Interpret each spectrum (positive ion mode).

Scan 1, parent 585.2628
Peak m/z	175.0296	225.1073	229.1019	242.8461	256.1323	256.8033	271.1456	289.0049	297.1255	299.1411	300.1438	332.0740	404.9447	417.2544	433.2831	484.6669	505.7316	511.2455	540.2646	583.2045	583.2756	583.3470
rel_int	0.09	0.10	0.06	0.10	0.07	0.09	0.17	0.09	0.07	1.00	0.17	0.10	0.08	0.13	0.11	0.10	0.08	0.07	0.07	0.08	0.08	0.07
Ion formula probably C33H35N4O6+. The selected precursor is its M+2 isotope peak. Confidence 0.50. Retention 4.1 min.

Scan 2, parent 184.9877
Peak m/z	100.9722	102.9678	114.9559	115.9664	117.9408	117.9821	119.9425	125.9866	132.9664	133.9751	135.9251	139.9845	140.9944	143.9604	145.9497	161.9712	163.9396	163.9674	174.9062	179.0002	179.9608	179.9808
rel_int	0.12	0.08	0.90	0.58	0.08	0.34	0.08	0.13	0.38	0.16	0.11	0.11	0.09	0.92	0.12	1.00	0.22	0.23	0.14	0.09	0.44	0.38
Reads as inorganic or metal-containing ion. Confidence 0.80. Retention 4.3 min.

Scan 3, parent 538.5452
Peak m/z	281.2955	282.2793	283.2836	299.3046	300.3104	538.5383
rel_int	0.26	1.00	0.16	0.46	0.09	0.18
[M+H]+ of C34H68N2O2; a weak lead is N-[2-(hexadecanoylamino)ethyl]hexadecanamide, CCCCCCCCCCCCCCCC(=O)NCCNC(=O)CCCCCCCCCCCCCCC or something close to it. Likely class: Fatty Acyls. The selected precursor is its M+1 isotope peak. Confidence 0.61. Retention 6.0 min.

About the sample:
Organism: Homo sapiens
Mass spectrometer: maXis
Preparation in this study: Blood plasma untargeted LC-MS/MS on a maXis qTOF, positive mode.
Sample metadata: method: LC-MS/MS positive mode maXis; time: 300 min after dosing; treatment: probe drugs (omeprazole, dextromethorphan, caffeine, midazolam); material: blood plasma; clinical group: before antibiotics
Study: INN - Drug Metabolism Blood
Keywords: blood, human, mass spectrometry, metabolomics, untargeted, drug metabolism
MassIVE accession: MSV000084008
